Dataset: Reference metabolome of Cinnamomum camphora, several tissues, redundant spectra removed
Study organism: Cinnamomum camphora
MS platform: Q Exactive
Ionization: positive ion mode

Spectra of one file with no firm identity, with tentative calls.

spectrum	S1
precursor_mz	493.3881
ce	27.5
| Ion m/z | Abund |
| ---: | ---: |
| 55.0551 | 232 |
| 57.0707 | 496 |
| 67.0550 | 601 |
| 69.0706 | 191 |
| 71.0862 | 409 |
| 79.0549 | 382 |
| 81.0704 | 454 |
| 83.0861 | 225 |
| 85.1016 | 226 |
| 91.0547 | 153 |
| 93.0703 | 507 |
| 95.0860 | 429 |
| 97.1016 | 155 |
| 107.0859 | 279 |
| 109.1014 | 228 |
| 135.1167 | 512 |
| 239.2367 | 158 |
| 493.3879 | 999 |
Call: Tentative composition C30H53O5+.

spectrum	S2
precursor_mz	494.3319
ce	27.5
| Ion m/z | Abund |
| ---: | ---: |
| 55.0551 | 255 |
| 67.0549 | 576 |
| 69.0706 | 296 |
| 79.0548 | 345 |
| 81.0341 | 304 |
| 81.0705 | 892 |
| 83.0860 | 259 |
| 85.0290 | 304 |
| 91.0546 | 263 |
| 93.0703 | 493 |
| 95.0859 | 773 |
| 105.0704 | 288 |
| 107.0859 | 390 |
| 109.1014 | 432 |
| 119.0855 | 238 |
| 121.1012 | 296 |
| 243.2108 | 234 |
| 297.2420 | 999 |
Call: Tentative composition C24H48NO9+. Confidence 0.59.

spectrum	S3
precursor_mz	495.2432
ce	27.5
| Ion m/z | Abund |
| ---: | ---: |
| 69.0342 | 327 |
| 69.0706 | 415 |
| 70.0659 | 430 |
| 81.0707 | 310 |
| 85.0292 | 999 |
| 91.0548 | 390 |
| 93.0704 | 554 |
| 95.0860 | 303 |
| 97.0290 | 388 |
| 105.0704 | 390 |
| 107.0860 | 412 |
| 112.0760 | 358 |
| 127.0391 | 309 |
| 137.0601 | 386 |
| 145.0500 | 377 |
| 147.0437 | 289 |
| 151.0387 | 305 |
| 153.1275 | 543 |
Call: Low-mass fragments fit 153.1275 C10H17O+, 107.0860 C8H11+, 93.0704 C7H9+. No formula scored well. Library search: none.

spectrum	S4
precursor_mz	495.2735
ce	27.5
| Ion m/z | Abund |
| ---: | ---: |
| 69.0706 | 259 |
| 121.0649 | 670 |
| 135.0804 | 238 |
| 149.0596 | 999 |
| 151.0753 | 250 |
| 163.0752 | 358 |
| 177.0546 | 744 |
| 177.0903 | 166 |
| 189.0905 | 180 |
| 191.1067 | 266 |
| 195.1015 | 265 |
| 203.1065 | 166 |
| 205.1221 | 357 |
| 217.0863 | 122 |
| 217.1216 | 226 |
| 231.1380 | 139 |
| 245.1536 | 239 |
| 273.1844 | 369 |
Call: Tentative composition C30H39O6+. Confidence 0.70.

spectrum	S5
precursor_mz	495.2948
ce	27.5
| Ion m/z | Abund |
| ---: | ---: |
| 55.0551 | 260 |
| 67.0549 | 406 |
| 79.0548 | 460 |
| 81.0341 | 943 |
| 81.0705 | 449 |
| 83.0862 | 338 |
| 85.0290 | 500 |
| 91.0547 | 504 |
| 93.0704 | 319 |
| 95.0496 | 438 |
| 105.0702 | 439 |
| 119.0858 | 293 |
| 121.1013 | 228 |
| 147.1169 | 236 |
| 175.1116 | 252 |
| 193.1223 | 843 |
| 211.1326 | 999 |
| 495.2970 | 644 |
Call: Main product ions: 211.1326 C12H19O3+, 193.1223 C12H17O2+, 91.0547 C7H7+, 81.0341 C5H5O+. Tentative composition C27H43O8+. Confidence 0.83.

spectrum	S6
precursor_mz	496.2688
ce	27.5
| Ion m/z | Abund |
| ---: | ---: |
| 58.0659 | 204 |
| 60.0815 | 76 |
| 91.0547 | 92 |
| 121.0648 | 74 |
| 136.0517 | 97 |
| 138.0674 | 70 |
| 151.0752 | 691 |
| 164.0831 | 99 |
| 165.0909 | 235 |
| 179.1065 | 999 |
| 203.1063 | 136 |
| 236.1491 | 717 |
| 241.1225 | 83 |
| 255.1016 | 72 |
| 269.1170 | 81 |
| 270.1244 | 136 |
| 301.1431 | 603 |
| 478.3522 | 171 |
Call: Tentative composition C29H38NO6+. Confidence 0.80.

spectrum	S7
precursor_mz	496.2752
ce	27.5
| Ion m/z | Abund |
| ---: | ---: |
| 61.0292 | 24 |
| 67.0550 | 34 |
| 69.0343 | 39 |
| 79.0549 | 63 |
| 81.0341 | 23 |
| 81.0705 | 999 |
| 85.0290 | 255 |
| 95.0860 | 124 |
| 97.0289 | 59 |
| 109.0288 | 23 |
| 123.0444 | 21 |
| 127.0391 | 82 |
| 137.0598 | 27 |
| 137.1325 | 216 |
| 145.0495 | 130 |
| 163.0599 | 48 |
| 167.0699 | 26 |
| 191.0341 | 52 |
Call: Tentatively Jasminoside N, CC(C)=CCCC(C)=CCOC1OC(COC2OC(CO)C(O)C(O)C2O)C(O)C(O)C1O or a related isomer (C22H38O11, [M+NH4]+). Confidence 0.50.
Chance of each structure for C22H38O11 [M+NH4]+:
- 12% Jasminoside N, CC(C)=CCCC(C)=CCOC1OC(COC2OC(CO)C(O)C(O)C2O)C(O)C(O)C1O
- 9% C=CC(C)(CCC=C(C)C)OC1OC(CO)C(OC2OC(CO)C(O)C(O)C2O)C(O)C1O
- 6% CC(C)=CCCC(C)=CCOC1OC(CO)C(OC2OC(CO)C(O)C(O)C2O)C(O)C1O
- 3% C=CC(C)(CCC=C(C)C)OC1OC(COC2OC(CO)C(O)C(O)C2O)C(O)C(O)C1O (in silico)
- 70% other

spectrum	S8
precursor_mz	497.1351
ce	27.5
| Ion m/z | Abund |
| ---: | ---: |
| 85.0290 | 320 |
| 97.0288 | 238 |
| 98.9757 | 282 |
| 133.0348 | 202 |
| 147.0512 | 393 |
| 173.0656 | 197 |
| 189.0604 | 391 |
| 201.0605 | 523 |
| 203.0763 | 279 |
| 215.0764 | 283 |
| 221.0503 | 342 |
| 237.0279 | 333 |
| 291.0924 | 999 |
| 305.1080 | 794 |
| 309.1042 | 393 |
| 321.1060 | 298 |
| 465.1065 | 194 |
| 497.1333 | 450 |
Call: Low-mass fragments fit 97.0288 C5H5O2+, 85.0290 C4H5O2+. No formula scored well. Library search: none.

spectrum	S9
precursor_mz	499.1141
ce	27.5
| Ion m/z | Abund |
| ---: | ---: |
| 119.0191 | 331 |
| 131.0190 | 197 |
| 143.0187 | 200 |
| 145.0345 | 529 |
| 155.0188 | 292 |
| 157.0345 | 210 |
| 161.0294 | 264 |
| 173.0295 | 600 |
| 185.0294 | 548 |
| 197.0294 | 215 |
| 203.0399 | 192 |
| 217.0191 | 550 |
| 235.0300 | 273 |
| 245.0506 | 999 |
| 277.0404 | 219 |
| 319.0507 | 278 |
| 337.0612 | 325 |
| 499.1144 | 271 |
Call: Precursor loses C6H10O5 to 337.0612, C6H12O6 to 319.0507. Candidate ion formulas, none certain: C22H24N2NaO8S+ 0.15. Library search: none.

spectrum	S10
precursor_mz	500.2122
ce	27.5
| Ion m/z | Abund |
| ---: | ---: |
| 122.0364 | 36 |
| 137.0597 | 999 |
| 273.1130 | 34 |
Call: Tentatively COc1cc(C(CO)C(O)c2ccc(OC3OC(CO)C(O)C(O)C3O)c(OC)c2)ccc1O or a related isomer (C23H30O11, [M+NH4]+). Confidence 0.51.
Chance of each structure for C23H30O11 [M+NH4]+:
- 12% Hovetrichoside A, COc1cc(C(CO)C(OC2OC(CO)C(O)C(O)C2O)c2ccc(O)c(OC)c2)ccc1O
- 11% COc1cc(C(CO)C(O)c2ccc(OC3OC(CO)C(O)C(O)C3O)c(OC)c2)ccc1O
- 77% other

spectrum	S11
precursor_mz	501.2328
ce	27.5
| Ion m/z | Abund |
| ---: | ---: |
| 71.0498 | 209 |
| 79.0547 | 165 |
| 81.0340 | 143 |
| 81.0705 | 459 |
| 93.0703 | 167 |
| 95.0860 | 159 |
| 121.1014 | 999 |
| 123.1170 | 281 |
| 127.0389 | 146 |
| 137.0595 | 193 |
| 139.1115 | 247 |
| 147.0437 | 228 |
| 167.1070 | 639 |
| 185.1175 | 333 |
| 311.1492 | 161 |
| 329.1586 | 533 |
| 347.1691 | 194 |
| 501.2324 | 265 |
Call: Peaks explained: 167.1070 C10H15O2+, 121.1014 C9H13+. Likely formula C24H36O11 ([M+H]+, ion C24H37O11+). Confidence 0.77.

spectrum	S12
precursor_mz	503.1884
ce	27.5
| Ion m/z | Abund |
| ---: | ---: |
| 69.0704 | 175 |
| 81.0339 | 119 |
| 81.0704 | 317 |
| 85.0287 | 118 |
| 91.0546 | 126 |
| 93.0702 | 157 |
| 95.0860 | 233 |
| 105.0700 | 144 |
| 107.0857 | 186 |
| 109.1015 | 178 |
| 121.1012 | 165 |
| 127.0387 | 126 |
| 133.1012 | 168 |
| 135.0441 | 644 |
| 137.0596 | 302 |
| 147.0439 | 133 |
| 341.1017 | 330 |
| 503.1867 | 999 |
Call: Tentative composition C24H32NaO10+. Confidence 0.85.

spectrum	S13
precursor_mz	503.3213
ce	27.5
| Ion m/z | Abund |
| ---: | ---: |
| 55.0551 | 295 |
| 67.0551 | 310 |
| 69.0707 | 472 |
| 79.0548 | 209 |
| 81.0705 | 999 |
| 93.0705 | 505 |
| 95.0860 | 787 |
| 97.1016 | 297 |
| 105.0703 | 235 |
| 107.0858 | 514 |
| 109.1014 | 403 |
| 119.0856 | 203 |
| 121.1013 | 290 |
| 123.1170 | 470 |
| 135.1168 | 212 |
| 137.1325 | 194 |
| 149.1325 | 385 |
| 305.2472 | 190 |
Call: Low-mass fragments fit 107.0858 C8H11+, 95.0860 C7H11+, 93.0705 C7H9+. No formula scored well. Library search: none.

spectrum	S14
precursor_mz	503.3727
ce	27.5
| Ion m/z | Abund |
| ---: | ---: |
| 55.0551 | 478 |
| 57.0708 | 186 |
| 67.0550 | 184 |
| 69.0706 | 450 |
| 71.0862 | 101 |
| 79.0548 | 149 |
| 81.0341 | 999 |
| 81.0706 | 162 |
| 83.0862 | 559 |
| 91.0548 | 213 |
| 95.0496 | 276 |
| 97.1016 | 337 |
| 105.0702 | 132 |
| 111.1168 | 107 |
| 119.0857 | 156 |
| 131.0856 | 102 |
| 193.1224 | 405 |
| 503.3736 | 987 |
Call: Tentative composition C31H51O5+. Confidence 0.90.

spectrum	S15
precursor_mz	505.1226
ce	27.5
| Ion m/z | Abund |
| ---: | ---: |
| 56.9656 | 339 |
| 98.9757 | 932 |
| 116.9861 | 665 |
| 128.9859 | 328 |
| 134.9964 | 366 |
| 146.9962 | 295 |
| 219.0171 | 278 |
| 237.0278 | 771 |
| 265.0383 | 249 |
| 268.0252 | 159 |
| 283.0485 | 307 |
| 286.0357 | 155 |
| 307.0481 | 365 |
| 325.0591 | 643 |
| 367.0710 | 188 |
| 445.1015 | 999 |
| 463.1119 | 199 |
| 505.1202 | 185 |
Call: Likely calcium adduct ion: CaC16H32NO12Cl+. Confidence 0.59.

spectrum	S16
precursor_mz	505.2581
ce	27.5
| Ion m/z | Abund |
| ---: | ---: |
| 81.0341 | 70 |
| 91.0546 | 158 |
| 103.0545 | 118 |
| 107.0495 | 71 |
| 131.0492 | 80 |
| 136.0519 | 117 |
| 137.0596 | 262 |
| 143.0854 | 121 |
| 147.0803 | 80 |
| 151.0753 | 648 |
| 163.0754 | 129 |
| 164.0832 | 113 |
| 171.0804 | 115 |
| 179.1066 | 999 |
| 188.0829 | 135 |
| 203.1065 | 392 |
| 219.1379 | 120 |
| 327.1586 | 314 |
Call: Tentative composition C31H37O6+. Confidence 0.83.
Chance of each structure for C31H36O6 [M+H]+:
- 14% COc1ccc(C=CCC2CC(C(O)c3ccccc3)COC2c2ccc(OC)c(OC)c2)cc1OC
- 4% CCC(COc1ccc(C(C)(C)c2ccc(OC)cc2OC)c(OC)c1)OC(=O)C=Cc1ccccc1
- 4% COc1ccc(C(O)C2COC(c3ccc(OC)c(OC)c3)C(CC=Cc3ccccc3)C2)cc1OC
- 4% COc1ccc(C=CCC2CC(C(O)c3ccc(OC)c(OC)c3)COC2c2ccccc2)cc1OC
- 74% other

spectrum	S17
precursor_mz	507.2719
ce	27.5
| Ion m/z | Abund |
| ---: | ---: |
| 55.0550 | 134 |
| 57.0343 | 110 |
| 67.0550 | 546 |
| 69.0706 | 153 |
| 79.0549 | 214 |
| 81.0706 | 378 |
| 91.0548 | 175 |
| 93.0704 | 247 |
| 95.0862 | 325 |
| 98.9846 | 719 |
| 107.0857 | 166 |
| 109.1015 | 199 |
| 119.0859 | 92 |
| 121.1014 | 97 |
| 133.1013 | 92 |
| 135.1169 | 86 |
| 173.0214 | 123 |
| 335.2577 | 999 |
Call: Peaks explained: 335.2577 C21H35O3+, 98.9846 H4O4P+, 95.0862 C7H11+, 93.0704 C7H9+, 81.0706 C6H9+, 67.0550 C5H7+. Probably LPG 18:3, C24H43O9P, as [M+H]+. Confidence 0.88.

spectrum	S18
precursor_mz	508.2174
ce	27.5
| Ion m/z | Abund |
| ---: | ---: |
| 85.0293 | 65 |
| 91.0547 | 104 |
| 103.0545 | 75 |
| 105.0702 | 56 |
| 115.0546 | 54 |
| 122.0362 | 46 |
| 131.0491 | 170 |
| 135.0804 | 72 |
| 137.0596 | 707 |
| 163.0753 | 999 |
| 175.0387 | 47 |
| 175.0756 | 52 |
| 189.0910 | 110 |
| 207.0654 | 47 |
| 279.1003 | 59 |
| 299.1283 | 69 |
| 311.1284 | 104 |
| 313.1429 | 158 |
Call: Main product ions: 313.1429 C19H21O4+, 189.0910 C12H13O2+, 163.0753 C10H11O2+, 137.0596 C8H9O2+, 131.0491 C9H7O+, 91.0547 C7H7+. Likely formula C25H30O10 ([M+NH4]+, ion C25H34NO10+). Confidence 0.84.

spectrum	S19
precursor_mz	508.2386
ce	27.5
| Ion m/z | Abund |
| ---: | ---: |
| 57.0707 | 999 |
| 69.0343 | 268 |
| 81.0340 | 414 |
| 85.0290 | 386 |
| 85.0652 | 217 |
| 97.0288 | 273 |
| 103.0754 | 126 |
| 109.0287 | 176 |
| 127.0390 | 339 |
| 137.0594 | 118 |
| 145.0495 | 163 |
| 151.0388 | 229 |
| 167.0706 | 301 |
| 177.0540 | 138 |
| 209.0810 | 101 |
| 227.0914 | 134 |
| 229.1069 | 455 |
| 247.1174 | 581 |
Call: Main product ions: 247.1174 C11H19O6+, 229.1069 C11H17O5+, 127.0390 C6H7O3+, 85.0290 C4H5O2+, 81.0340 C5H5O+, 57.0707 C4H9+. Likely formula C22H34O12 ([M+NH4]+, ion C22H38NO12+). Confidence 0.79.

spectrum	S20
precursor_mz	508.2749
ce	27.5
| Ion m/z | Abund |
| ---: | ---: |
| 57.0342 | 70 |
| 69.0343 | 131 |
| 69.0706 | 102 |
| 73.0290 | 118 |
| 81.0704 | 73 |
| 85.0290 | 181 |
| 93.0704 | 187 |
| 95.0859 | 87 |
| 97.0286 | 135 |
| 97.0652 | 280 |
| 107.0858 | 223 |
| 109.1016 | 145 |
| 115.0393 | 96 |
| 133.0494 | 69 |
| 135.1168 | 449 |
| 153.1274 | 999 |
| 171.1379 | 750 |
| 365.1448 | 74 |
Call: Tentative composition C23H42NO11+. Confidence 0.83.

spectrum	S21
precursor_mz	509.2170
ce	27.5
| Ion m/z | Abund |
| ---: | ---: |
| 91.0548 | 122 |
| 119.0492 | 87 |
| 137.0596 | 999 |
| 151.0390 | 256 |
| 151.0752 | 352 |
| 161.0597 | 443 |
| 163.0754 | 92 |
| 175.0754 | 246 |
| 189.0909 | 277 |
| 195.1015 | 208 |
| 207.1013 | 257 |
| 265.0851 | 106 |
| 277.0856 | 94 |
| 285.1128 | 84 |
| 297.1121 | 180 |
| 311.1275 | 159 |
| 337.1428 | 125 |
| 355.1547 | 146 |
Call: Likely formula C29H32O8 ([M+H]+, ion C29H33O8+). Confidence 0.83.

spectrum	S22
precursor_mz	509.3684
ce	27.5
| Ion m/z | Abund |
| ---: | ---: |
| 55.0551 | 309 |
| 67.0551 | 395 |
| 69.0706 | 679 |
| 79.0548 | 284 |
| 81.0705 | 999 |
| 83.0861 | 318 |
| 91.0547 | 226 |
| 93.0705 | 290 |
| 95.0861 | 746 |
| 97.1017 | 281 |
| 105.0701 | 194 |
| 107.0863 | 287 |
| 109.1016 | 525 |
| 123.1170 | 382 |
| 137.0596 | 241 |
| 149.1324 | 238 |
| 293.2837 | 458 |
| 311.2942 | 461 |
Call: Fragments: 109.1016 C8H13+, 95.0861 C7H11+, 81.0705 C6H9+, 69.0706 C5H9+. Tentative composition C26H53O9+. Confidence 0.58.

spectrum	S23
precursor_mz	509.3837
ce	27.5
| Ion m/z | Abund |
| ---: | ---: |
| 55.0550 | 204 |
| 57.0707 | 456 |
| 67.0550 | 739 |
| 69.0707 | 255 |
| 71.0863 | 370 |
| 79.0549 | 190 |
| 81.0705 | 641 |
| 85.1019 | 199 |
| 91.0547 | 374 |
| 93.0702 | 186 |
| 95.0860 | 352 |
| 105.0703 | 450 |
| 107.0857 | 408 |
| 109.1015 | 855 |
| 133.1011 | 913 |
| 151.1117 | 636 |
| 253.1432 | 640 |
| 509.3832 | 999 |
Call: Main product ions: 133.1011 C10H13+, 109.1015 C8H13+, 81.0705 C6H9+, 67.0550 C5H7+. Likely formula C30H52O6 ([M+H]+, ion C30H53O6+). Confidence 0.81.

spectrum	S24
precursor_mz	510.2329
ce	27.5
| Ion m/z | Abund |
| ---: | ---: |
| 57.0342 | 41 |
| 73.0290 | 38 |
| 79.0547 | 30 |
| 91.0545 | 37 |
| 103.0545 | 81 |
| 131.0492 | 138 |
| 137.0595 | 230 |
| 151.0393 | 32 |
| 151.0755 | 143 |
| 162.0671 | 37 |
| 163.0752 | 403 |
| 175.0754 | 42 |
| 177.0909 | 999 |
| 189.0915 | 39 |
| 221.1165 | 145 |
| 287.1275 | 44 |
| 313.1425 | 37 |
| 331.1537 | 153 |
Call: Tentatively COc1cc(C2Oc3c(OC)cc(CCCO)cc3C2COC2OCC(O)C(O)C2O)ccc1O or a related isomer (C25H32O10, [M+NH4]+). Confidence 0.52.
Chance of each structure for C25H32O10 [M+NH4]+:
- 37% COc1cc(C2Oc3c(OC)cc(CCCO)cc3C2COC2OCC(O)C(O)C2O)ccc1O
- 3% COc1cc(C2Oc3c(OC)cc(CCCO)cc3C2COC2OC(CO)C(O)C2O)ccc1O
- 3% COc1cc(C2Oc3c(OC)cc(CCCOC4OCC(O)C(O)C4O)cc3C2CO)ccc1O (in silico)
- 57% other

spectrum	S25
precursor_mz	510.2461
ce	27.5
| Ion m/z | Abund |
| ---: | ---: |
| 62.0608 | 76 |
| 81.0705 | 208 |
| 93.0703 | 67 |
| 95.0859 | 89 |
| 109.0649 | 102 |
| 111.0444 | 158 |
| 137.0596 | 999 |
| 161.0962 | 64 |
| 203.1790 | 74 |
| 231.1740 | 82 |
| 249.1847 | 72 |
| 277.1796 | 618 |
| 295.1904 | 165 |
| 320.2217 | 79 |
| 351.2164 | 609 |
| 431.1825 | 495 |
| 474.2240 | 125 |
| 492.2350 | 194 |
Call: Low-mass fragments fit 111.0444 C6H7O2+, 109.0649 C7H9O+, 81.0705 C6H9+. Candidate ion formulas, none certain: C27H37NNaO7+ 0.67. The first would be C27H37NO7 as [M+Na]+. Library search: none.
